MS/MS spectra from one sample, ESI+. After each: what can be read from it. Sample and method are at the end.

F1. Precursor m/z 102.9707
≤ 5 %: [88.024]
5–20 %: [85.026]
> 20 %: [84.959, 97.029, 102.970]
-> Likely inorganic or metal-containing ion. This scan alone may not settle the call. tR 165 s.

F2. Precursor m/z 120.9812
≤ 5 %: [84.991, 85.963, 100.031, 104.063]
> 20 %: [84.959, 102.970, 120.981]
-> Likely inorganic or metal-containing ion. tR 165 s.

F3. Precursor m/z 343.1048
5–20 %: [110.974, 201.042 [C8H9O6+], 212.193, 225.002 [C9H5O7+], 233.073, 243.017, 250.114, 302.019, 305.089 [C12H17O9+ (loss of C3H2)], 325.089 [C15H17O8+ (loss of H2O)], 326.093]
> 20 %: [159.083, 167.070 [C9H11O3+], 181.049 [C9H9O4+], 249.115, 296.088, 308.090, 314.105]
-> Ion formula probably C15H19O9+. This scan alone may not settle the call. tR 171 s.
Chance of each structure: COc1cc(C(=O)OCC2OC(O)C(O)C(O)C2O)cc(OC)c1O as [M+H-H2O]+, p=30% | COc1cc2cc(OC)c1OC1OC(COC2=O)C(O)C(O)C1O as [M+H]+, p=3% | COc1cc(C(=O)OC2C(O)OC(CO)C(O)C2O)cc(OC)c1O as [M+H-H2O]+, p=3% | other, p=64%

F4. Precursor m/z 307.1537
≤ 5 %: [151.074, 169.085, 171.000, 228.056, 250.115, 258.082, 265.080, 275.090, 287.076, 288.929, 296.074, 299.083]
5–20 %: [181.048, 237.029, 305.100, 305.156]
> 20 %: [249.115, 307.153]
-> Ion formula probably C15H24NaO5+. The call may need more than this one scan. tR 172 s.

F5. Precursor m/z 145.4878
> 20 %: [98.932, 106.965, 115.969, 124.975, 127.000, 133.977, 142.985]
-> Likely inorganic or metal-containing ion. tR 177 s.

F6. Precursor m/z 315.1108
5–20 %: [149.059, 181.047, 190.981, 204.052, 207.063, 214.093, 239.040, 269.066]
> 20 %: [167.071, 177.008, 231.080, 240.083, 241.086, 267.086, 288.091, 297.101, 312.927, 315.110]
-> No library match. No formula scored well. Precursor loses H2O to 297.101, C2H6O to 269.066. tR 182 s.

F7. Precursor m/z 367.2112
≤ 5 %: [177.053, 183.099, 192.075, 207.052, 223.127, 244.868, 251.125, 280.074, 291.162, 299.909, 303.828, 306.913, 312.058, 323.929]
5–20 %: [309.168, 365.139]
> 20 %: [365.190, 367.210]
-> Ion formula probably C18H32NaO6+. Another ion of the same compound would help confirm this. tR 192 s.

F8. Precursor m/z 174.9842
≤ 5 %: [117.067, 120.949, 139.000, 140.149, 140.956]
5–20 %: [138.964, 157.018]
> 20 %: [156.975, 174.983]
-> Likely inorganic or metal-containing ion. tR 210 s.

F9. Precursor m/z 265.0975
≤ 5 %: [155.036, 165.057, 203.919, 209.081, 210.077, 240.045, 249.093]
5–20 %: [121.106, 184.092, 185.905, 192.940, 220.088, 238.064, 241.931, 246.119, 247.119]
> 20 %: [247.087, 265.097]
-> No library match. No formula scored well. Precursor loses H2O to 247.087. tR 216 s.

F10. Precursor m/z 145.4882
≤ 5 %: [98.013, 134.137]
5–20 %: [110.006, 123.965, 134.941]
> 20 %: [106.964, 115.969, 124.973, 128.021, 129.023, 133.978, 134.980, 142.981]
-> Likely inorganic or metal-containing ion. tR 222 s.

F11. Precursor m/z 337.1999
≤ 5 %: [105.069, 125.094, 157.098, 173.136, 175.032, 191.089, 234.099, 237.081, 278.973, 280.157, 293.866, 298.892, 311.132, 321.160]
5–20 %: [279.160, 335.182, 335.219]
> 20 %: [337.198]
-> Ion formula probably C17H30NaO5+. The call may need more than this one scan. tR 223 s.

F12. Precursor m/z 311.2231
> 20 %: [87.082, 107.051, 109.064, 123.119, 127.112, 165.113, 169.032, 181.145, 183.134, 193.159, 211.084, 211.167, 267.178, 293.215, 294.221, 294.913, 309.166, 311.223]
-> Ion formula probably C18H31O4+. This scan alone may not settle the call. tR 227 s.

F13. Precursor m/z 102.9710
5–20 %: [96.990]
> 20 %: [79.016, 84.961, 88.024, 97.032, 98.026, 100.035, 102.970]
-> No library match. No formula scored well. Precursor loses H2O to 84.961. tR 236 s.

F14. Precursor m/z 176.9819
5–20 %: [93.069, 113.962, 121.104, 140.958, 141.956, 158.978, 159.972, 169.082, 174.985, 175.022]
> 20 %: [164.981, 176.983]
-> Likely inorganic or metal-containing ion. This scan alone may not settle the call. tR 239 s.

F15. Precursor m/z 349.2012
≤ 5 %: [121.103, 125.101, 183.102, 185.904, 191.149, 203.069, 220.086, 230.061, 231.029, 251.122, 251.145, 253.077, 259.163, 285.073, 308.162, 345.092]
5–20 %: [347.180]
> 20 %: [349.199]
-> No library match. No formula scored well. By mass alone: 121.103 C9H13+. tR 243 s.

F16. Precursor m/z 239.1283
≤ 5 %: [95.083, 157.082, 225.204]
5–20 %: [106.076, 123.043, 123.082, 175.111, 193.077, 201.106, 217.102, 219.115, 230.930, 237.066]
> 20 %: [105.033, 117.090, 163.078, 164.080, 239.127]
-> Ion formula probably C13H19O4+. Some main peaks are unassigned, so the spectrum may be mixed. tR 248 s.

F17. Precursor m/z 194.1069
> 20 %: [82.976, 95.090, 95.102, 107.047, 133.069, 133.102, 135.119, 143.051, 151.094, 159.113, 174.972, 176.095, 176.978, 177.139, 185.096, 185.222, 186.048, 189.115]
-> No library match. No formula scored well. Precursor loses H2O to 176.095. tR 251 s.

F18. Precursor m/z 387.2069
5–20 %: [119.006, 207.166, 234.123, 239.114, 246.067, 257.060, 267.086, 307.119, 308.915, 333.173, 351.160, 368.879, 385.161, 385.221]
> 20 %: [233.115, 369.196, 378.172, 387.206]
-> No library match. No formula scored well. Precursor loses H2O to 369.196, 3 H2O to 333.173. tR 252 s.

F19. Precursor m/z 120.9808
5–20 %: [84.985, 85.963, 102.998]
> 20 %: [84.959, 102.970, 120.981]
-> Reads as calcium adduct ion (CaCH5O4+). This scan alone may not settle the call. tR 256 s.

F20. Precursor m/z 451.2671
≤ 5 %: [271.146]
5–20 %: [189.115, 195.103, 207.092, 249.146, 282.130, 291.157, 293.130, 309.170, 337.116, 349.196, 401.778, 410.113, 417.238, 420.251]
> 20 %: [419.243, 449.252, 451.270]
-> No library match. No formula scored well. Precursor loses CH4O to 419.243. tR 257 s.

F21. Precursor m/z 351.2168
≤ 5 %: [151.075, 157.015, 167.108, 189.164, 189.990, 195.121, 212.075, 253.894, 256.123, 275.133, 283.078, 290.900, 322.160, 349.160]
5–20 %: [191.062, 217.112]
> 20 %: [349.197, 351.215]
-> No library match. No formula scored well. Precursor loses C6H10O5 to 189.164. tR 263 s.

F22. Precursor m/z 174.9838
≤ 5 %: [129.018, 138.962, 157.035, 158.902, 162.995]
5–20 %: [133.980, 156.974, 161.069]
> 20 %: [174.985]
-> Likely inorganic or metal-containing ion. This scan alone may not settle the call. tR 263 s.

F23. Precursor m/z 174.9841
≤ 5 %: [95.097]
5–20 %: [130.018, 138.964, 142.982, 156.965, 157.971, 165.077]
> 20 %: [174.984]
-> Likely inorganic or metal-containing ion. This scan alone may not settle the call. tR 265 s.

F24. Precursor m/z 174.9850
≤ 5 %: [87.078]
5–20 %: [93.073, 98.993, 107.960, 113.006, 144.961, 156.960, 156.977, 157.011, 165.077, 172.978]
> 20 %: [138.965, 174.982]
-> Likely inorganic or metal-containing ion. This scan alone may not settle the call. tR 268 s.

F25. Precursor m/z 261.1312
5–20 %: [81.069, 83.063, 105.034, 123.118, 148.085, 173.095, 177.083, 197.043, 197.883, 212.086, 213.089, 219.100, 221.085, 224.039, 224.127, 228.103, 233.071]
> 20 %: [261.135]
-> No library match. No formula scored well. Precursor loses C6H12O6 to 81.069. By mass alone: 123.118 C9H15+. tR 275 s.

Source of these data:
Mass spectrometer: maXis
Study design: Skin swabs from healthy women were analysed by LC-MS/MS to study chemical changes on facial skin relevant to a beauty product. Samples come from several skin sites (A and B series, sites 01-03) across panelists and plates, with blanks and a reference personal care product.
Run type: blank
Method: C18 reverse phase, ESI positive, maXis
Title: Shiseido skin samples
Keywords: skin, beauty products
Repository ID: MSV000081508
